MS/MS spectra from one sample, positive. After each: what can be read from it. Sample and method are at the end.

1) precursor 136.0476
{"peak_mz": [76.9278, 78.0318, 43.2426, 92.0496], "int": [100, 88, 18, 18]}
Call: The ion is C4H7N3NaO+. Another ion of the same compound would help confirm this. Much of the strong signal is not assigned to this ion. It comes off at 68 s. Energy setting: 20.

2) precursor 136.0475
{"peak_mz": [42.0328, 96.0443, 99.4975], "int": [100, 78, 20], "ann": ["C2H4N+ (loss of C2H3N2NaO)", "", ""]}
Call: [M+Na]+ of C4H7N3O; best candidate, uncertain: Creatinine, CN1CC(=O)NC1=N. Another ion of the same compound would help confirm this. It comes off at 69 s. Energy setting: 20.

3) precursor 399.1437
{"peak_mz": [250.0928, 56.0494, 152.0207, 298.0970, 138.0537, 172.0133, 61.0108, 137.0644, 136.0625, 97.0286, 284.8816, 251.0973, 286.0709, 169.9876, 207.0223, 187.0743, 118.9204, 170.0236], "int": [100, 42, 40, 36, 29, 28, 25, 23, 19, 17, 15, 15, 14, 13, 12, 11, 11, 9], "ann": ["C10H12N5O3+ (loss of C5H11NO2S)", "C3H6N+", "", "C13H18N2O4S+•", "C7H8NO2+", "", "C2H5S+", "", "C7H8N2O+•", "C5H5O2+", "", "", "C10H14N4O4S+•", "", "C9H7N2O2S+ (loss of C6H16N4O3)", "", "", ""]}
Call: [M]+ of C15H23N6O5S; best candidate, uncertain: S-adenosyl-L-methionine, C[S+](CCC(N)C(=O)O)CC1OC(n2cnc3c(N)ncnc32)C(O)C1O. It comes off at 69 s. Energy setting: 20.
Ranked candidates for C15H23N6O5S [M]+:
S-adenosyl-L-methionine, C[S+](CCC(N)C(=O)O)CC1OC(n2cnc3c(N)ncnc32)C(O)C1O 0.62
not listed 0.38

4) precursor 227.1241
{"peak_mz": [44.0493, 114.0654, 43.0290], "int": [100, 24, 5], "ann": ["C2H6N+ (loss of C6H9N5O2)", "C4H8N3O+ (loss of C4H7N3O)", ""]}
Call: Tentative composition C8H15N6O2+. It comes off at 70 s. Energy setting: 20.
Ranked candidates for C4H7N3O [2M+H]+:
Creatinine, CN1CC(=O)NC1=N 0.30
not listed 0.70

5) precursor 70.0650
{"peak_mz": [70.0653, 43.0547, 53.9372], "int": [100, 80, 40], "ann": ["precursor", "C3H7+ (loss of HCN)", ""]}
Call: The ion is C4H8N+. A better scan would help confirm this. It comes off at 73 s. Energy setting: 20.

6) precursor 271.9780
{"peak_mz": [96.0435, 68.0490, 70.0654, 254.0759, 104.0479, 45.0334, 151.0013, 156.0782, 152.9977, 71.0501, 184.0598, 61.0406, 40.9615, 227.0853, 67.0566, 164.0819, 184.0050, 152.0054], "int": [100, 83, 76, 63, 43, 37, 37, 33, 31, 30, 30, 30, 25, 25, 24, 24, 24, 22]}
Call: Small ions: 70.0654 C4H8N+, 68.0490 C4H6N+, 45.0334 C2H5O+. Possible markers: 70.0654 (proline immonium). It comes off at 74 s. Energy setting: 20.

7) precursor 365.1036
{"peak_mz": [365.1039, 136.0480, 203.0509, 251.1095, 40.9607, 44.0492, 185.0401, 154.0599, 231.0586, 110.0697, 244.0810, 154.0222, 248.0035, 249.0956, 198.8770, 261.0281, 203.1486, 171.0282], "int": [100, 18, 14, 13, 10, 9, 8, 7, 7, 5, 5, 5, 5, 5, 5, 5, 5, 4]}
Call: Tentative composition C12H22NaO11+. A better scan would help confirm this. It comes off at 74 s. Energy setting: 20.

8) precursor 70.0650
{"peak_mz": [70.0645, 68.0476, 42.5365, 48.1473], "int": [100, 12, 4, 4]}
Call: The ion is C4H8N+. A better scan would help confirm this. It comes off at 74 s. Energy setting: 20.

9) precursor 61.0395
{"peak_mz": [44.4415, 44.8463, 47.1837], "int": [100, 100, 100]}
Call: The ion is CH5N2O+. A better scan would help confirm this. Much of the strong signal is not assigned to this ion. It comes off at 74 s. Energy setting: 20.

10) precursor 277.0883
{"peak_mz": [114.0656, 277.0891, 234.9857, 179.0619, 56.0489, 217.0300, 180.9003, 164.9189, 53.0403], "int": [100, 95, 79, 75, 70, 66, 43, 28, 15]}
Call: Tentative composition C9H18NaO8+. May be an in-source fragment. It comes off at 74 s. Energy setting: 20.

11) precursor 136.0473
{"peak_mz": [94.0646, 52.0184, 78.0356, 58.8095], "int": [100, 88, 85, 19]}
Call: The ion is C4H7N3NaO+. Another ion of the same compound would help confirm this. Much of the strong signal is not assigned to this ion. It comes off at 75 s. Energy setting: 20.

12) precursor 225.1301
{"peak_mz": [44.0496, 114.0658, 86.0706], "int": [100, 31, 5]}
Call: Small ions: 114.0658 C4H8N3O+. It comes off at 75 s. Energy setting: 20.

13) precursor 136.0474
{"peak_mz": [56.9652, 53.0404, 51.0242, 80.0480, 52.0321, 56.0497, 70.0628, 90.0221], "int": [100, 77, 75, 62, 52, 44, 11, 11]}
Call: The ion is C4H7N3NaO+. Another ion of the same compound would help confirm this. It comes off at 76 s. Energy setting: 20.

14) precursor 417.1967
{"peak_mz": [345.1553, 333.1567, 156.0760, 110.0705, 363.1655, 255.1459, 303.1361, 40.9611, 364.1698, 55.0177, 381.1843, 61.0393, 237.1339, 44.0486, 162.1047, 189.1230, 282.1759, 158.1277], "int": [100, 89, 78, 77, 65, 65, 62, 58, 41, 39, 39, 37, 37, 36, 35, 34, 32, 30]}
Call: Losses from the precursor: 3 H2O to 363.1655, C6H10O5 to 255.1459, C6H12O6 to 237.1339. Small ions: 158.1277 C7H16N3O+, 156.0760 C6H10N3O2+, 110.0705 C5H8N3+, 55.0177 C3H3O+. Possible markers: 110.0705 (histidine immonium). It comes off at 76 s. Energy setting: 20.

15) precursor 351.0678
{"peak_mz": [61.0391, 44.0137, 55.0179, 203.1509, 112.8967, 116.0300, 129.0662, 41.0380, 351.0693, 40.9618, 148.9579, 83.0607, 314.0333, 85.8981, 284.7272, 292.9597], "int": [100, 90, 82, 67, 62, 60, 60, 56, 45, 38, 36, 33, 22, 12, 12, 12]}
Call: Small ions: 55.0179 C3H3O+, 41.0380 C3H5+. It comes off at 78 s. Energy setting: 20.

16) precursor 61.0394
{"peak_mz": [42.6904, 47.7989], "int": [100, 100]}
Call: The ion is CH5N2O+. A better scan would help confirm this. Much of the strong signal is not assigned to this ion. It comes off at 79 s. Energy setting: 20.

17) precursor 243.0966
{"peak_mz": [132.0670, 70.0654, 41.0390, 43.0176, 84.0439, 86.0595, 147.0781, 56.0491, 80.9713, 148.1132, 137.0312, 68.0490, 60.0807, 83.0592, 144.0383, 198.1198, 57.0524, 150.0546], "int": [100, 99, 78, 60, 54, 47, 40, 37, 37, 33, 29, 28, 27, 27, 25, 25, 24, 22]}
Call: Small ions: 86.0595 C4H8NO+, 84.0439 C4H6NO+, 70.0654 C4H8N+, 68.0490 C4H6N+, 60.0807 C3H10N+, 56.0491 C3H6N+, 43.0176 C2H3O+, 41.0390 C3H5+. Possible markers: 84.0439 (glutamate or glutamine fragment), 70.0654 (proline immonium). It comes off at 79 s. Energy setting: 20.

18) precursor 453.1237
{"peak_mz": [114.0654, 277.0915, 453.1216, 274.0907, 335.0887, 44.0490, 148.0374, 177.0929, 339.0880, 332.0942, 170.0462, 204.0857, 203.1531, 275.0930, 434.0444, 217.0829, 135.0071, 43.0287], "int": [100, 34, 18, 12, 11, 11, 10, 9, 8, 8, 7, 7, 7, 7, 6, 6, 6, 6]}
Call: Losses from the precursor: C6H8O6 to 277.0915. Small ions: 114.0654 C4H8N3O+, 44.0490 C2H6N+. It comes off at 80 s. Energy setting: 20.

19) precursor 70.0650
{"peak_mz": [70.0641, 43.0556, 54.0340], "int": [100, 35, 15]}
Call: The ion is C4H8N+. A better scan would help confirm this. It comes off at 81 s. Energy setting: 20.

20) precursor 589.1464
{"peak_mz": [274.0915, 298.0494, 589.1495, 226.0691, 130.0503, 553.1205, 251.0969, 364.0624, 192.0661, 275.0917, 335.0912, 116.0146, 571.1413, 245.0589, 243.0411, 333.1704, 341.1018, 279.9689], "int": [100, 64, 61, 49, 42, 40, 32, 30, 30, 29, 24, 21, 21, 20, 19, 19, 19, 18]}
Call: Unknown. It comes off at 82 s. Energy setting: 20.

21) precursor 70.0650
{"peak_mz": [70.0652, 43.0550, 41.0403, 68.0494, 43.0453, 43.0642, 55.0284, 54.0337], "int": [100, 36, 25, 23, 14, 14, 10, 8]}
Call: The ion is C4H8N+. A better scan would help confirm this. It comes off at 82 s. Energy setting: 20.

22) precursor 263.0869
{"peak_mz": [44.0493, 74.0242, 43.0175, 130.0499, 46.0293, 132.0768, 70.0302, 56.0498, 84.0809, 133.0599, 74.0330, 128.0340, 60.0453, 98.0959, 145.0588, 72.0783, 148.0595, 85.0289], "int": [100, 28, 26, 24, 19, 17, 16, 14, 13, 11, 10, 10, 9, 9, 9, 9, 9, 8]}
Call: Small ions: 130.0499 C5H8NO3+, 128.0340 C5H6NO3+, 84.0809 C5H10N+, 56.0498 C3H6N+, 44.0493 C2H6N+, 43.0175 C2H3O+. Ranked ion formulas (unconfirmed): C9H15N2O7+ (51% of fragment height). It comes off at 83 s. Energy setting: 20.

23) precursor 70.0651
{"peak_mz": [70.0646, 44.0502, 41.0384, 53.0011, 68.0542, 53.0389, 43.9912, 42.3568, 46.3925], "int": [100, 13, 11, 10, 10, 9, 7, 2, 2], "ann": ["precursor", "C2H6N+ (loss of C2H2)", "C3H5+ (loss of CH3N)", "", "", "C4H5+ (loss of NH3)", "", "", ""]}
Call: Tentative composition C4H8N+. A better scan would help confirm this. It comes off at 83 s. Energy setting: 20.

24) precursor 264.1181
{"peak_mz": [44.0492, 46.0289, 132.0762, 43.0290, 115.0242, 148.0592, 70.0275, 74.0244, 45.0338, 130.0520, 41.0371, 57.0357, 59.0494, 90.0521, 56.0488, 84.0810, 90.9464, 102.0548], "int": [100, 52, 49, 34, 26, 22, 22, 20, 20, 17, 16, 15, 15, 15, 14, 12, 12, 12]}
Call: Losses from the precursor: C5H8O4 to 132.0762. Small ions: 102.0548 C4H8NO2+, 84.0810 C5H10N+, 59.0494 C3H7O+, 56.0488 C3H6N+, 45.0338 C2H5O+, 44.0492 C2H6N+. Ranked ion formulas (unconfirmed): C9H18N3O6+ (62% of fragment height). It comes off at 83 s. Energy setting: 20.

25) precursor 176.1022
{"peak_mz": [60.0553, 43.0542, 41.0388, 47.0680, 42.0337, 43.0277, 40.0025, 71.0491, 70.0641, 71.0688, 71.0307, 112.9922, 56.0572, 54.0097, 56.0475, 45.0101, 74.0246, 45.0302], "int": [100, 48, 36, 33, 33, 27, 26, 25, 24, 22, 21, 21, 20, 17, 17, 16, 15, 11], "ann": ["", "C3H7+ (loss of C3H7N3O3)", "C3H5+ (loss of C3H9N3O3)", "", "C2H4N+ (loss of C4H10N2O3)", "", "", "C4H7O+ (loss of C2H7N3O2)", "C4H8N+ (loss of C2H6N2O3)", "", "", "", "", "", "", "", "", ""]}
Call: Ion C6H14N3O3+, likely [M+H]+ of C6H13N3O3; structure open. A better scan would help confirm this. It comes off at 84 s. Energy setting: 20.
Ranked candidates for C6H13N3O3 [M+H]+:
5-Guanidino-2-hydroxypentanoic acid, N=C(N)NCCCC(O)C(=O)O 0.31
not listed 0.69

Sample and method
Organism or sample type: Homo sapiens
MS platform: Bruker TIMS tof MS
Preparation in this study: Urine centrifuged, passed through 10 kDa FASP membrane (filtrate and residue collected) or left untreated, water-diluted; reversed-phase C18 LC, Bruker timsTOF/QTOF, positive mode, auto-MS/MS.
Extract: FASP residue (concentrate)
Material: urine
This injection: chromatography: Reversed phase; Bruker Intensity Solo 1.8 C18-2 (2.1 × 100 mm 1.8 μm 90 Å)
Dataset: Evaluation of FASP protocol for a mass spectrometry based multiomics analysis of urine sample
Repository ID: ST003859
